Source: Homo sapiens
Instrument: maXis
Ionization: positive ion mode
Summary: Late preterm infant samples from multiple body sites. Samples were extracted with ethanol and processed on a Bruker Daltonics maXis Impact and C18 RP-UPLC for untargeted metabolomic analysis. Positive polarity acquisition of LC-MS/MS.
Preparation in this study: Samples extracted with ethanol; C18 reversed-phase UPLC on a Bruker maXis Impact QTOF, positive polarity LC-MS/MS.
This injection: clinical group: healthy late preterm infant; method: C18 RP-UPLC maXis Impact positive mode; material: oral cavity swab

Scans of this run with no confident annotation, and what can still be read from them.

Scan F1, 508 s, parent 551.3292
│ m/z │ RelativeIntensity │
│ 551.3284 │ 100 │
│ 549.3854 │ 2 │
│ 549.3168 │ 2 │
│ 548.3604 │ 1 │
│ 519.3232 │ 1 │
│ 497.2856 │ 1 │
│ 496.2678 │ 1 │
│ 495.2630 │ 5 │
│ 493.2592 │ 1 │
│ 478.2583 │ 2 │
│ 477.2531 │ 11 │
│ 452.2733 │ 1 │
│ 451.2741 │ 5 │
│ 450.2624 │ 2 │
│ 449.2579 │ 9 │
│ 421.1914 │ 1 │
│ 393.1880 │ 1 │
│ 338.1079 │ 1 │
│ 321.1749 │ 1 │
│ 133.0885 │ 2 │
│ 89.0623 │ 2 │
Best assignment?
Likely formula C33H43FN2O4 ([M+H]+, ion C33H44FN2O4+). A better scan would help confirm this.
Peak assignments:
321.1749: C21H22FN2+
393.1880: C25H26FO3+
421.1914: C25H26FN2O3+
452.2733: C32H35FN+
477.2531: C29H34FN2O3+
495.2630: C29H36FN2O4+
497.2856: C29H38FN2O4+
519.3232: C32H43N2O4+
551.3284: C33H44FN2O4+ (precursor)
Possible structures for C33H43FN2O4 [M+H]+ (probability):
Cc1nc2c(cc(C3CCC(C)(C)CC3)n2C)c(-c2cc(F)c3c(c2C)CCCO3)c1C(OC(C)(C)C)C(=O)O 27%
something else 73%

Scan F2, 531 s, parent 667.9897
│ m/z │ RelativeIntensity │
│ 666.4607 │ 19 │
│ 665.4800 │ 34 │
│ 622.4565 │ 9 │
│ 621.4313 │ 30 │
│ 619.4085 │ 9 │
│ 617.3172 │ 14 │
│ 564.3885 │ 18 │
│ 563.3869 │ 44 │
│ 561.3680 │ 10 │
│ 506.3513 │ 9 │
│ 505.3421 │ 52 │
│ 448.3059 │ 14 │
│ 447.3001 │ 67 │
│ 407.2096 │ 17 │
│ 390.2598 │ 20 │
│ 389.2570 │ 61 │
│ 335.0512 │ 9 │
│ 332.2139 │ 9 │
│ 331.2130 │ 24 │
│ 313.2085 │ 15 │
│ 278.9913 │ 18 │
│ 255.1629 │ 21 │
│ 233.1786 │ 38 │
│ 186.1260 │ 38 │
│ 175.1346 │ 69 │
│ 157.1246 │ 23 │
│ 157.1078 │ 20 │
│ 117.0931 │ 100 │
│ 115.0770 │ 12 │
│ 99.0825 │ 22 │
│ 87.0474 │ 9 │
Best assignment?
By mass alone: 117.0931 C6H13O2+, 99.0825 C6H11O+.

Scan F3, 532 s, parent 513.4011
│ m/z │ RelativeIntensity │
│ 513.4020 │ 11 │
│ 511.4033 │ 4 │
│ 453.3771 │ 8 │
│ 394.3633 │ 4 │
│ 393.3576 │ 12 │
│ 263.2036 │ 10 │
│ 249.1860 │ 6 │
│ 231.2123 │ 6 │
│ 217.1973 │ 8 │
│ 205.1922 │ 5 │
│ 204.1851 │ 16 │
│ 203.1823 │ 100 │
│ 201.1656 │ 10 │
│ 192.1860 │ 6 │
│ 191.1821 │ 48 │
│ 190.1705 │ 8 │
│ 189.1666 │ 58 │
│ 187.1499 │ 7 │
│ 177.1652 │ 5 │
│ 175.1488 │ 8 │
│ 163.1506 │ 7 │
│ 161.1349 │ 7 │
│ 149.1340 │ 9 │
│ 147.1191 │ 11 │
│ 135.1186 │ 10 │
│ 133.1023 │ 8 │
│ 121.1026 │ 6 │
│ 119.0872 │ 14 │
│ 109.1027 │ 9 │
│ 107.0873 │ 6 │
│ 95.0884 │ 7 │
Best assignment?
Ion formula probably C33H53O4+. Much of the strong signal is not assigned to this ion.

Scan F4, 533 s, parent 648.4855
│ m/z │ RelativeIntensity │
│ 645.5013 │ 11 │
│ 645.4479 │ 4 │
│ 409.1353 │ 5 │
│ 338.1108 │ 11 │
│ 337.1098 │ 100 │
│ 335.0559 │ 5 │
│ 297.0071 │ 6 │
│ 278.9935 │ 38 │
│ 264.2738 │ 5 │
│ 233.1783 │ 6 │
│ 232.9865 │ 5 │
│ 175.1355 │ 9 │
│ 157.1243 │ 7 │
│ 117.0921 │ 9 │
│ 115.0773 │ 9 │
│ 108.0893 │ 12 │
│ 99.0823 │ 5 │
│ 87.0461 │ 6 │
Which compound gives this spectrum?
By mass alone: 157.1243 C9H17O2+, 115.0773 C6H11O2+, 87.0461 C4H7O2+.

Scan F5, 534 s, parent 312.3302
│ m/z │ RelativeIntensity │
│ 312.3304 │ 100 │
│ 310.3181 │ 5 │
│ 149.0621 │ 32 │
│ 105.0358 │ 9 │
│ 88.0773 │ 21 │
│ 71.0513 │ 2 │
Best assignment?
Composition C20H42NO+; not identified further. A better scan would help confirm this.

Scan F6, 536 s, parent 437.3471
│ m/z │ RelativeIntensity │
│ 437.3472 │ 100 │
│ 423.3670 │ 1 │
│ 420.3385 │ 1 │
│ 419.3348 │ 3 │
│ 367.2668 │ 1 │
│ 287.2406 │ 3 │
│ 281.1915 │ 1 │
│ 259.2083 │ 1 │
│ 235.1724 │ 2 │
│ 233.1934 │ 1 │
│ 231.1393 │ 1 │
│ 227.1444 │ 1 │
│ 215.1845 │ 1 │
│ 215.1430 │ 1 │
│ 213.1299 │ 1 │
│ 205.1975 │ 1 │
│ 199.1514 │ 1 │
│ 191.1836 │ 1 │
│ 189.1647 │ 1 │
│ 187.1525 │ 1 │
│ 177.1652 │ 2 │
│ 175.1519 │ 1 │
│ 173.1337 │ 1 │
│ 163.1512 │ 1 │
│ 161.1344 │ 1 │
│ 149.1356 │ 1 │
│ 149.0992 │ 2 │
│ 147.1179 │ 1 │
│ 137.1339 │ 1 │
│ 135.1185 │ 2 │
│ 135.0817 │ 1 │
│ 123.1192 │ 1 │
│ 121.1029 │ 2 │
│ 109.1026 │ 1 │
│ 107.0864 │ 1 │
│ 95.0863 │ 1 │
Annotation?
Ion formula probably C30H45O2+.
Peak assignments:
95.0863: C7H11+
107.0864: C8H11+
109.1026: C8H13+
121.1029: C9H13+
135.0817: C9H11O+
135.1185: C10H15+
137.1339: C10H17+
147.1179: C11H15+
161.1344: C12H17+
173.1337: C13H17+
177.1652: C13H21+
189.1647: C14H21+
205.1975: C15H25+
213.1299: C15H17O+
215.1430: C15H19O+
227.1444: C16H19O+
231.1393: C15H19O2+
235.1724: C15H23O2+
259.2083: C18H27O+
281.1915: C20H25O+
287.2406: C20H31O+
367.2668: C25H35O2+
419.3348: C30H43O+
437.3472: C30H45O2+ (precursor)

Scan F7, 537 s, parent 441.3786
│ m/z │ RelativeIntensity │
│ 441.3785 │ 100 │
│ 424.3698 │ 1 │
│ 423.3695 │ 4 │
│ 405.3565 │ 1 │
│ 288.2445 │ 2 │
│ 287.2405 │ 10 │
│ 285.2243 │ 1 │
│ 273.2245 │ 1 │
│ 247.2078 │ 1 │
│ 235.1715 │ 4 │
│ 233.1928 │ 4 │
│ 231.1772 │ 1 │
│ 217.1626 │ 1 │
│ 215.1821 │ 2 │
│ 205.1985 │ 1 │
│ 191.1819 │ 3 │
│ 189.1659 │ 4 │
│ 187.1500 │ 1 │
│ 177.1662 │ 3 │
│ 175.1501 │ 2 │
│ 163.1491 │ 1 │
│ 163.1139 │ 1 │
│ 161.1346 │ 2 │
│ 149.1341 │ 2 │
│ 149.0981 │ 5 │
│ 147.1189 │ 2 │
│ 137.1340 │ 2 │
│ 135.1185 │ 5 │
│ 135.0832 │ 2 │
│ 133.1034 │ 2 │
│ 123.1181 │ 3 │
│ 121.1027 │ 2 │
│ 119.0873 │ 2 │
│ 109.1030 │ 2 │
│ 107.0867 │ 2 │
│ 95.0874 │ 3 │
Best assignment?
Likely 11-oxo-alpha-amyrin, CC1CCC2(C)CCC3(C)C(=CC(=O)C4C5(C)CCC(O)C(C)(C)C5CCC43C)C2C1C (C30H48O2, [M+H]+).
Peak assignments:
95.0874: C7H11+
107.0867: C8H11+
109.1030: C8H13+
119.0873: C9H11+
121.1027: C9H13+
123.1181: C9H15+
135.1185: C10H15+
137.1340: C10H17+
147.1189: C11H15+
149.0981: C10H13O+
149.1341: C11H17+
161.1346: C12H17+
163.1139: C11H15O+
163.1491: C12H19+
175.1501: C13H19+
177.1662: C13H21+
187.1500: C14H19+
189.1659: C14H21+
191.1819: C14H23+
215.1821: C16H23+
231.1772: C16H23O+
233.1928: C16H25O+
235.1715: C15H23O2+
247.2078: C17H27O+
273.2245: C19H29O+
285.2243: C20H29O+
287.2405: C20H31O+
405.3565: C30H45+
441.3785: C30H49O2+ (precursor)
Possible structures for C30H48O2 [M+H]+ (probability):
11-oxo-alpha-amyrin, CC1CCC2(C)CCC3(C)C(=CC(=O)C4C5(C)CCC(O)C(C)(C)C5CCC43C)C2C1C 73%
11-oxo-beta-amyrin, CC1(C)CCC2(C)CCC3(C)C(=CC(=O)C4C5(C)CCC(O)C(C)(C)C5CCC43C)C2C1 16%
something else 11%

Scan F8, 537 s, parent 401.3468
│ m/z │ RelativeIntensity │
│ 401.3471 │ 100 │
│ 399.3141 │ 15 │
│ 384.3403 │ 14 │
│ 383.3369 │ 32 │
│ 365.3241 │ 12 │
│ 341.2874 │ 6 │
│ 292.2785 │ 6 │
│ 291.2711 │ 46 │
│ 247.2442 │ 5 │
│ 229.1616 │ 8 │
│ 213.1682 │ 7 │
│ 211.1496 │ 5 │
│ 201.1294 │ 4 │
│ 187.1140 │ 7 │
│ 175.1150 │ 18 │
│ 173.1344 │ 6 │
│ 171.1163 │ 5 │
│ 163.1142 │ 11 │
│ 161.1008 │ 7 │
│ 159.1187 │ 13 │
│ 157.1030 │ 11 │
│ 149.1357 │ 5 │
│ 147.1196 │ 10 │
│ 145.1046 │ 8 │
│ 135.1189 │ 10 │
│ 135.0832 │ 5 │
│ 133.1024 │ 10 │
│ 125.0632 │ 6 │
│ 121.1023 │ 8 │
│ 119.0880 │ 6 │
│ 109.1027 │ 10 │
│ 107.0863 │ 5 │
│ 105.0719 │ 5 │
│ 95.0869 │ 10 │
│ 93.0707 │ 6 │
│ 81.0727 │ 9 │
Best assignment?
Likely formula C27H44O2 ([M+H]+, ion C27H45O2+). Class: Steroids and steroid derivatives. A better scan would help confirm this.
Peak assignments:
93.0707: C7H9+
95.0869: C7H11+
105.0719: C8H9+
107.0863: C8H11+
109.1027: C8H13+
121.1023: C9H13+
133.1024: C10H13+
135.1189: C10H15+
157.1030: C12H13+
159.1187: C12H15+
171.1163: C13H15+
173.1344: C13H17+
187.1140: C13H15O+
201.1294: C14H17O+
211.1496: C16H19+
229.1616: C16H21O+
247.2442: C18H31+
291.2711: C20H35O+
341.2874: C24H37O+
365.3241: C27H41+
Possible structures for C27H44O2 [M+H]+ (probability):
7-Oxocholesterol, CC(C)CCCC(C)C1CCC2C3C(=O)C=C4CC(O)CCC4(C)C3CCC12C 46%
CC(C)CCCC(C)C1CC(O)C2C3CC=C4CC(=O)CCC4(C)C3CCC12C 9%
CC(C)CCCC(C)C1CCC2C3=C(C(=O)CC21C)C1(C)CCC(O)CC1CC3 5%
CC(C)CCCC(C)C1CCC2C3C(=O)C=C4CCCC(O)C4(C)C3CCC12C 3%
something else 37%

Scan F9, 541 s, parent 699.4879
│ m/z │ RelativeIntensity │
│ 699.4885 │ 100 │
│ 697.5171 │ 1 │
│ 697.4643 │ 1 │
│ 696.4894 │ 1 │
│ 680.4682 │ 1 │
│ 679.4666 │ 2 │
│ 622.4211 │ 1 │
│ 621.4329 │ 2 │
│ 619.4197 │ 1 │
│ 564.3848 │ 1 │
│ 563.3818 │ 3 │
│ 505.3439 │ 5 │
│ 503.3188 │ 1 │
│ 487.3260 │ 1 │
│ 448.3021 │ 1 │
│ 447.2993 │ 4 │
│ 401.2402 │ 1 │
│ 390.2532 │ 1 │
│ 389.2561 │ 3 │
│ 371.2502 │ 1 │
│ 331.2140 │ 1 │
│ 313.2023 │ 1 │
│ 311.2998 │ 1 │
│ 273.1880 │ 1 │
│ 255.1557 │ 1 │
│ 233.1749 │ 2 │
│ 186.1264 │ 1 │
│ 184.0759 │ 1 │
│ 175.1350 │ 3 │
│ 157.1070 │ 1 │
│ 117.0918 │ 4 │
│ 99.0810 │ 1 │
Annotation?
Ion formula probably C39H72O8P+. Another ion of the same compound would help confirm this.

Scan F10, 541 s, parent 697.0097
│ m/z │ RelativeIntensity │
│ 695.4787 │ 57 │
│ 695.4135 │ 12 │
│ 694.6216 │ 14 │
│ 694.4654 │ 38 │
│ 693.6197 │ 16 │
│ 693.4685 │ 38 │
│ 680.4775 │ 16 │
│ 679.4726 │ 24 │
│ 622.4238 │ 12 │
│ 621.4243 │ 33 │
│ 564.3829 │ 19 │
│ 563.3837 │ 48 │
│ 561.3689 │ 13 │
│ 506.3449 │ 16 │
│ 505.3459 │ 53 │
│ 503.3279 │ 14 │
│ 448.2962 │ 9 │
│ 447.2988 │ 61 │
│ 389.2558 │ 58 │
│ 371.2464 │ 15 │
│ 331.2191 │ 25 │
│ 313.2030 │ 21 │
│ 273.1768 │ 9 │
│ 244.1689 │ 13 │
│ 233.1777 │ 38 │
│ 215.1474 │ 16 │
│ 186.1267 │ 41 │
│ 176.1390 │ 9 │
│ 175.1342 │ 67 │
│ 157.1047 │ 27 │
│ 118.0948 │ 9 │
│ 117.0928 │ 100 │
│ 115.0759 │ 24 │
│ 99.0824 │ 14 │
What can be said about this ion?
By mass alone: 117.0928 C6H13O2+, 99.0824 C6H11O+.

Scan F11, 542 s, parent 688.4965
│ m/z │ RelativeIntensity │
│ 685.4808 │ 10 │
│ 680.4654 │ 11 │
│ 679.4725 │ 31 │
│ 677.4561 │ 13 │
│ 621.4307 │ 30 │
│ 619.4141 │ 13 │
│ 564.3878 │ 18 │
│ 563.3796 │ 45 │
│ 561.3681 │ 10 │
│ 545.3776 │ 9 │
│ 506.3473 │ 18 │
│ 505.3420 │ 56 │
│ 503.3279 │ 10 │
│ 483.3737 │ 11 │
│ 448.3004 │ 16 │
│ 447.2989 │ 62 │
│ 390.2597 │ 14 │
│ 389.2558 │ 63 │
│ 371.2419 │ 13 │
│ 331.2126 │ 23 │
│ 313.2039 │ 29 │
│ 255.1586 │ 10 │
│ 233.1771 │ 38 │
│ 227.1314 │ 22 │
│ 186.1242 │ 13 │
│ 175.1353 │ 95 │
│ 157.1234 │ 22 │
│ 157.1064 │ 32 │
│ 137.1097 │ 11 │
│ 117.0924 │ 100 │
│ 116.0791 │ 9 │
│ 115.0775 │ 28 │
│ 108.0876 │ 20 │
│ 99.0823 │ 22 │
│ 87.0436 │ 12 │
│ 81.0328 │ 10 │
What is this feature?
Ion formula probably C37H70NO10+. Another ion of the same compound would help confirm this.
Peak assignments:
81.0328: C5H5O+
87.0436: C4H7O2+
99.0823: C6H11O+
117.0924: C6H13O2+
157.1234: C9H17O2+
233.1771: C12H25O4+
255.1586: C14H23O4+
331.2126: C17H31O6+
389.2558: C20H37O7+
447.2989: C23H43O8+
483.3737: C28H51O6+
503.3279: C26H47O9+
505.3420: C26H49O9+
561.3681: C29H53O10+
563.3796: C29H55O10+
621.4307: C36H61O8+

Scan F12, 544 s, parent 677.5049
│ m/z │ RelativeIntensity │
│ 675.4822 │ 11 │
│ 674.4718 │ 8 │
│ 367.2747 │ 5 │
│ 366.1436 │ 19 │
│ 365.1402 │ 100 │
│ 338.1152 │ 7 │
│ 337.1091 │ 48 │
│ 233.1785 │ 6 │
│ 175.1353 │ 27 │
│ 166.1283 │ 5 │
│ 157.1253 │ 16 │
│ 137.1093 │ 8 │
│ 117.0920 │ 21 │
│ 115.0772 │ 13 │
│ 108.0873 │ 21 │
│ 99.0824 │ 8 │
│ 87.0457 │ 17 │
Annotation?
Ion formula probably C37H70N2NaO7+. A better scan would help confirm this.

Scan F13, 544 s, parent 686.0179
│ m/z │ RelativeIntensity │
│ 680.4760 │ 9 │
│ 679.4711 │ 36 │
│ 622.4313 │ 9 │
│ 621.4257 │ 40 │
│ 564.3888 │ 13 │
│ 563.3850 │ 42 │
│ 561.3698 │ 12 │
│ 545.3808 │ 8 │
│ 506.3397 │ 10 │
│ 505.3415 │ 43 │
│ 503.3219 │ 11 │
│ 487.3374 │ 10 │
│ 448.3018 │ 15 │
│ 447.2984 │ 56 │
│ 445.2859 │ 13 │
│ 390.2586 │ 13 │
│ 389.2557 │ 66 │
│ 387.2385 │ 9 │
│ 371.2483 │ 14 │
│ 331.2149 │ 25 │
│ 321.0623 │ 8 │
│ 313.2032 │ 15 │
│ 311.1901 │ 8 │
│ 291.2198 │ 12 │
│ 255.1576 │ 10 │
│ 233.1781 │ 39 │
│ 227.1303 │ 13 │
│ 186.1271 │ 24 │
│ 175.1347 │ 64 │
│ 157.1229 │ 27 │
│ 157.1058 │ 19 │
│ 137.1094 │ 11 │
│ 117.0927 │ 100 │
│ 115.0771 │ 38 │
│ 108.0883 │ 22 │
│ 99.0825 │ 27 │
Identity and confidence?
By mass alone: 137.1094 C8H13N2+, 99.0825 C6H11O+.

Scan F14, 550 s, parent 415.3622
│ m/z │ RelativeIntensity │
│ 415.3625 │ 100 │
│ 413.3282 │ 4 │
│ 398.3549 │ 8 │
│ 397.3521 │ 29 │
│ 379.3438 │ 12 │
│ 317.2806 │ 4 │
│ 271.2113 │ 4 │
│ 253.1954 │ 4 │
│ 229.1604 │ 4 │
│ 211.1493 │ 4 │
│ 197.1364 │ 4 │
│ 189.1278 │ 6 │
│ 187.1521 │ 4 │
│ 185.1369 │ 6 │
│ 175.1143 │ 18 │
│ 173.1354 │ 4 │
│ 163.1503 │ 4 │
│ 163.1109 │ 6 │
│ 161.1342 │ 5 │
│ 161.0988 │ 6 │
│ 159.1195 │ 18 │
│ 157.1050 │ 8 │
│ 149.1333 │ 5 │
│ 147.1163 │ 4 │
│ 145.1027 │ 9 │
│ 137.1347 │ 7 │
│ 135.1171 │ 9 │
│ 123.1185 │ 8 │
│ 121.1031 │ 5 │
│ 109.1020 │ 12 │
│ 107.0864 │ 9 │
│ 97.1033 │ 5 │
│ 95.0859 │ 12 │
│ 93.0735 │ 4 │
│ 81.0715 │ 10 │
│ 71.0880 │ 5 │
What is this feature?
Composition C28H47O2+; not identified further. A better scan would help confirm this.

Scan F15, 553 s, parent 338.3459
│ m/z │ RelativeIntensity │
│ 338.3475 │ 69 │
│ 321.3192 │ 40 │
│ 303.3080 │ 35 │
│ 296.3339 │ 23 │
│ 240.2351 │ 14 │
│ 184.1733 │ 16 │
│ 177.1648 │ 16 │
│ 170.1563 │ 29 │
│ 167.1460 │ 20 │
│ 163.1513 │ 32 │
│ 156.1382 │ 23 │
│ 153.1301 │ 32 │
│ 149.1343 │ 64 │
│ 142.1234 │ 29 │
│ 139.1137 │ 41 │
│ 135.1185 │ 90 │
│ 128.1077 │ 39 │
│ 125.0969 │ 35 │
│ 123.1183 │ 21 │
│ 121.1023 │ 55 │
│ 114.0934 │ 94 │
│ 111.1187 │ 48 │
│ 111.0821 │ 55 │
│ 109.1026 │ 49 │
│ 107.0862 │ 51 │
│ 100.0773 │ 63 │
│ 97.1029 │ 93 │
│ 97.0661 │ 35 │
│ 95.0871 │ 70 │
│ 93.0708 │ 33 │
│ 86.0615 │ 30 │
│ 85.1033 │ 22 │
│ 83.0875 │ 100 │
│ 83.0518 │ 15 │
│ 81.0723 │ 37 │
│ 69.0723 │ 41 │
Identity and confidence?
Precursor loses NH3 to 321.3192, H2O + NH3 to 303.3080, C2H2O to 296.3339. Tentative formulas, best first: C22H44NO+ (92% of fragment height). Top candidate: [M+H]+ of C22H43NO. If C22H44NO+: peaks explained: 321.3192 C22H41O+, 303.3080 C22H39+, 296.3339 C20H42N+, 240.2351 C15H30NO+, 177.1648 C13H21+, 156.1382 C9H18NO+, 149.1343 C11H17+, 142.1234 C8H16NO+, 139.1137 C9H15O+, 135.1185 C10H15+, 128.1077 C7H14NO+, 125.0969 C8H13O+, 123.1183 C9H15+, 121.1023 C9H13+, 114.0934 C6H12NO+, 111.1187 C8H15+, 111.0821 C7H11O+, 109.1026 C8H13+, 107.0862 C8H11+, 100.0773 C5H10NO+, 97.1029 C7H13+, 97.0661 C6H9O+, 95.0871 C7H11+, 93.0708 C7H9+, 86.0615 C4H8NO+, 83.0875 C6H11+.

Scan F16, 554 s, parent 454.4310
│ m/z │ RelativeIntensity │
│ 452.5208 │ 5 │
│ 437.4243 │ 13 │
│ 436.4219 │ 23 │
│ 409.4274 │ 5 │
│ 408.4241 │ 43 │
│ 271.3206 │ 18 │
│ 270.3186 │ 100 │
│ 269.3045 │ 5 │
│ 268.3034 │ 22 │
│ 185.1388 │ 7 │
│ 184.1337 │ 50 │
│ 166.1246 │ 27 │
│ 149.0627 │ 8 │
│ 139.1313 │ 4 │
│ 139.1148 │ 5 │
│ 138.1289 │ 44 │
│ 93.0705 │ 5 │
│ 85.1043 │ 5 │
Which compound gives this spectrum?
Tentatively 10-(octadecylamino)-10-oxodecanoic acid, CCCCCCCCCCCCCCCCCCNC(=O)CCCCCCCCC(=O)O or a related isomer (C28H55NO3, [M+H]+). A better scan would help confirm this.
Peak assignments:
93.0705: C7H9+
138.1289: C9H16N+
166.1246: C10H16NO+
184.1337: C10H18NO2+
268.3034: C18H38N+
270.3186: C18H40N+
408.4241: C27H54NO+
Possible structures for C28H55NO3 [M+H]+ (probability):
10-(octadecylamino)-10-oxodecanoic acid, CCCCCCCCCCCCCCCCCCNC(=O)CCCCCCCCC(=O)O 56%
something else 44%
